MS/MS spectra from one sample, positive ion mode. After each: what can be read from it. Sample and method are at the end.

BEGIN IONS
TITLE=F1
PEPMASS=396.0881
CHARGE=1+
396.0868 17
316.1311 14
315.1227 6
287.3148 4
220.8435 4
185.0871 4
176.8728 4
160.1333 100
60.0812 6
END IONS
Mass differences fit SO3 to 316.1311. Small ions: 160.1333 C8H18NO2+, 60.0812 C3H10N+. Tentative formulas, best first: C19H19NNaO5S+ (78% of fragment height). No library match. Retention 3.0 min.

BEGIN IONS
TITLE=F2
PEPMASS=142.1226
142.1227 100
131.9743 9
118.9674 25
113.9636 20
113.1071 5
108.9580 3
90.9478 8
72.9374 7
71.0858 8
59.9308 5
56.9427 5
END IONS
Best ion formula, uncertain: C8H16NO+. Retention 4.4 min.

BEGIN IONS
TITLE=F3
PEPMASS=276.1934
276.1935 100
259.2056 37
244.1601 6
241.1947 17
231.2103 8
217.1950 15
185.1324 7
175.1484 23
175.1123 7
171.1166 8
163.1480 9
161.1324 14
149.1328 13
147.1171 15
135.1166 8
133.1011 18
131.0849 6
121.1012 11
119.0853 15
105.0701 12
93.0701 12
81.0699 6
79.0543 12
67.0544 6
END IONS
Best ion formula, uncertain: C15H27NNaO2+. This ion alone may not settle the call. Retention 5.1 min.
Peak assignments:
  m/z 67.0544 C5H7+
  m/z 79.0543 C6H7+
  m/z 81.0699 C6H9+
  m/z 93.0701 C7H9+
  m/z 105.0701 C8H9+
  m/z 119.0853 C9H11+
  m/z 121.1012 C9H13+
  m/z 131.0849 C10H11+
  m/z 133.1011 C10H13+
  m/z 135.1166 C10H15+
  m/z 147.1171 C11H15+
  m/z 149.1328 C11H17+
  m/z 161.1324 C12H17+
  m/z 163.1480 C12H19+
  m/z 171.1166 C13H15+
  m/z 175.1123 C12H15O+
  m/z 175.1484 C13H19+
  m/z 185.1324 C14H17+ loss of CH10NNaO2
  m/z 276.1935 C15H27NNaO2+ (precursor)

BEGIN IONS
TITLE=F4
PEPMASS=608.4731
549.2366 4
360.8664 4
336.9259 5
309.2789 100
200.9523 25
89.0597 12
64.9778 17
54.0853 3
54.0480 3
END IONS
Small ions: 89.0597 C4H9O2+. Tentative formulas, best first: C32H66NO9+ (42% of fragment height). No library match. Retention 8.4 min.

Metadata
Source given for the study: environmental samples
Mass spectrometer: Q Exactive
Method: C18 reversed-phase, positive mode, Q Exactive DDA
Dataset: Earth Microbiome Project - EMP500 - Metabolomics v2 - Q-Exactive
